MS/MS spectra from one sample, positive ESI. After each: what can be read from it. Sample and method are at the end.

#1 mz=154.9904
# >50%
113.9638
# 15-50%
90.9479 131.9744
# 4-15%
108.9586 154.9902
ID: Reads as inorganic or metal-containing ion. Retention time: 4.0 min.

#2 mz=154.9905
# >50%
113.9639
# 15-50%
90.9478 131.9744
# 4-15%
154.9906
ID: Probably not a sample metabolite as such: iron adduct ion, FeC4H7N2O+. Retention time: 4.1 min.

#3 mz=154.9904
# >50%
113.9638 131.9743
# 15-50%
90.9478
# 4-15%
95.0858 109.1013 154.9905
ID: Probably not a sample metabolite as such: iron adduct ion, FeC4H7N2O+. Retention time: 4.2 min.

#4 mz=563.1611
# >50%
535.1655 [C35H23N2O4+ loss of CO] 563.1603 [C36H23N2O5+ (precursor)]
# 15-50%
507.1689 [C34H23N2O3+ loss of C2O2] 545.1498 [C36H21N2O4+ loss of H2O]
# 4-15%
90.0306 113.9128 121.0286 [C7H5O2+] 234.0910 [C16H12NO+] 361.1297 385.1332 [C27H17N2O+] 402.1364 [C27H18N2O2+•] 413.1288 [C28H17N2O2+] 417.1233 [C27H17N2O3+] 441.1238 [C29H17N2O3+] 479.1745 [C33H23N2O2+ loss of C3O3] 491.1758 [C34H23N2O2+ loss of C2O3] 517.1545 [C35H21N2O3+ loss of CH2O2] 545.3680
ID: Tentative composition C36H23N2O5+. Retention time: 4.3 min.

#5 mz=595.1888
# >50%
188.0708 [C11H10NO2+] 352.1337 [C24H18NO2+] 595.1880 [C37H27N2O6+ (precursor)]
# 15-50%
216.0657 [C12H10NO3+] 379.1211 [C25H17NO3+•] 380.1282 [C25H18NO3+] 507.1675 535.1627 545.1473 [C36H21N2O4+ loss of CH6O2] 563.1596 [C36H23N2O5+ loss of CH4O]
# 4-15%
107.0491 [C7H7O+] 121.0288 [C7H5O2+] 156.0444 [C10H6NO+] 160.0752 [C10H10NO+] 174.0554 [C10H8NO2+] 234.0919 [C16H12NO+] 259.0993 [C18H13NO+•] 274.0861 [C18H12NO2+] 302.0819 [C19H12NO3+] 351.1261 385.1339 [C27H17N2O+] 389.1280 [C26H17N2O2+] 397.1309 401.1284 [C27H17N2O2+] 417.1219 429.1259 517.1556 [C35H21N2O3+ loss of C2H6O3] 567.1914 [C36H27N2O5+ loss of CO]
ID: Likely formula C37H26N2O6 ([M+H]+, ion C37H27N2O6+). Retention time: 4.3 min.

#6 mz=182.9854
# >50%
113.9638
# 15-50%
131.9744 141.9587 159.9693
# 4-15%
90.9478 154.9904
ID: Reads as inorganic or metal-containing ion. Retention time: 4.3 min.

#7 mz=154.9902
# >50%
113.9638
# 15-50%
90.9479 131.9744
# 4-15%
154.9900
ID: Probably not a sample metabolite as such: iron adduct ion, FeC4H7N2O+. Retention time: 4.3 min.

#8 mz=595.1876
# >50%
188.0707 [C11H10NO2+] 352.1332 [C24H18NO2+] 595.1866 [C37H27N2O6+ (precursor)]
# 15-50%
216.0661 [C12H10NO3+] 379.1197 [C22H19O6+] 380.1277 [C25H18NO3+] 507.1720 [C34H23N2O3+ loss of C3H4O3] 517.1558 [C35H21N2O3+ loss of C2H6O3] 535.1652 [C35H23N2O4+ loss of C2H4O2] 545.1509 [C36H21N2O4+ loss of CH6O2] 563.1577
# 4-15%
83.0494 [C5H7O+] 84.0527 101.0598 [C5H9O2+] 121.0285 [C7H5O2+] 137.0599 [C8H9O2+] 174.0552 [C10H8NO2+] 193.0806 234.0919 [C16H12NO+] 234.8486 259.0999 262.0874 [C17H12NO2+] 274.0870 [C18H12NO2+] 302.0825 [C19H12NO3+] 320.0898 389.1256 [C23H19NO5+•] 417.1210 [C24H19NO6+•] 491.1728 517.6721 567.1891 [C36H27N2O5+ loss of CO]
ID: Likely formula C37H26N2O6 ([M+H]+, ion C37H27N2O6+). Retention time: 4.4 min.

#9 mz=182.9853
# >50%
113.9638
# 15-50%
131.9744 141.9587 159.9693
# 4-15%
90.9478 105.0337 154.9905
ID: Reads as inorganic or metal-containing ion. Retention time: 4.4 min.

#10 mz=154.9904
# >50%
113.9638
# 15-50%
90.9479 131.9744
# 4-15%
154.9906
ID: Reads as inorganic or metal-containing ion. Retention time: 4.4 min.

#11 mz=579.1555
# >50%
389.1295 [C26H17N2O2+] 579.1545 [C36H23N2O6+ (precursor)]
# 15-50%
121.0283 [C7H5O2+] 274.0868 [C18H12NO2+] 361.1355 [C25H17N2O+] 385.1346 [C27H17N2O+] 401.1284 [C27H17N2O2+] 507.1715 [C34H23N2O3+ loss of C2O3] 535.1647 [C35H23N2O4+ loss of CO2]
# 4-15%
107.0493 [C7H7O+] 227.1335 246.0913 [C17H12NO+] 371.1184 [C26H15N2O+] 390.1144 [C26H16NO3+] 413.1296 [C28H17N2O2+] 479.1804 505.1540 [C34H21N2O3+ loss of C2H2O3] 517.1540 [C35H21N2O3+ loss of CH2O3] 533.1492 [C35H21N2O4+ loss of CH2O2] 561.1422 [C36H21N2O5+ loss of H2O]
ID: Tentative composition C36H23N2O6+. Retention time: 4.5 min.

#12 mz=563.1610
# >50%
163.0344 [C4H7N2O5+] 535.1658 [C35H23N2O4+ loss of CO] 563.1618 [C36H23N2O5+ (precursor)]
# 15-50%
145.0237 [C4H5N2O4+] 245.0766 263.0868 [C21H11+] 363.1396 425.1293 [C29H17N2O2+] 429.1259 463.1910 507.1743 517.1530 [C35H21N2O3+ loss of CH2O2]
# 4-15%
234.0899 274.0864 [C18H12NO2+] 345.1291 [C26H17O+] 362.1214 385.1350 [C27H17N2O+] 389.1276 [C26H17N2O2+] 398.1471 401.1297 [C27H17N2O2+] 413.1297 [C28H17N2O2+] 415.1405 417.1234 [C27H17N2O3+] 441.1187 479.1724 491.1748 [C34H23N2O2+ loss of C2O3] 501.1608 [C35H21N2O2+ loss of CH2O3] 519.1720 [C35H23N2O3+ loss of CO2] 545.1477 [C36H21N2O4+ loss of H2O]
# <4%
79.0132 121.0283 [C7H5O2+] 182.8914 189.7759 246.0934 372.1281 445.1825
ID: Tentative composition C36H23N2O5+. A better scan would help confirm this. Retention time: 4.5 min.

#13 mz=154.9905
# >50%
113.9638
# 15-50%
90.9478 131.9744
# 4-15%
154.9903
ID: Reads as inorganic or metal-containing ion. Retention time: 4.5 min.

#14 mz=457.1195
# >50%
373.1341 [C26H17N2O+ loss of C3O3] 429.1238 [C28H17N2O3+ loss of CO] 457.1192 [C29H17N2O4+ (precursor)]
# 15-50%
98.9843 314.0826 [C20H12NO3+] 372.1255 [C26H16N2O+•] 401.1282 [C27H17N2O2+ loss of C2O2] 411.1147 [C28H15N2O2+ loss of CH2O2]
# 4-15%
75.0448 95.9808 137.8249 144.0447 [C9H6NO+] 173.0215 324.1917 381.7128 383.1201 [C27H15N2O+ loss of C2H2O3] 385.1315 393.1930 405.0288 429.1791
ID: Likely formula C29H16N2O4 ([M+H]+, ion C29H17N2O4+). Retention time: 4.6 min.

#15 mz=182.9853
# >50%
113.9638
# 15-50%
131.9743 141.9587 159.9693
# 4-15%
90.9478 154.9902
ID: Reads as inorganic or metal-containing ion. Retention time: 4.6 min.

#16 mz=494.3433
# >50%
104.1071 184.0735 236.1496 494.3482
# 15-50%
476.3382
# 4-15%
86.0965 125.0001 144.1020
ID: Small ions: 104.1071 C5H14NO+, 86.0965 C5H12N+. Often a marker: 104.1071 (choline); isomers are possible. No formula scored well. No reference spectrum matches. Retention time: 4.6 min.

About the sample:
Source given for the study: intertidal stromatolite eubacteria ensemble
Acquired on: Q Exactive
Preparation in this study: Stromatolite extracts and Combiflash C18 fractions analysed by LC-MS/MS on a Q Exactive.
Sample metadata: setting: intertidal pool; material: stromatolite; flag: 3
Project: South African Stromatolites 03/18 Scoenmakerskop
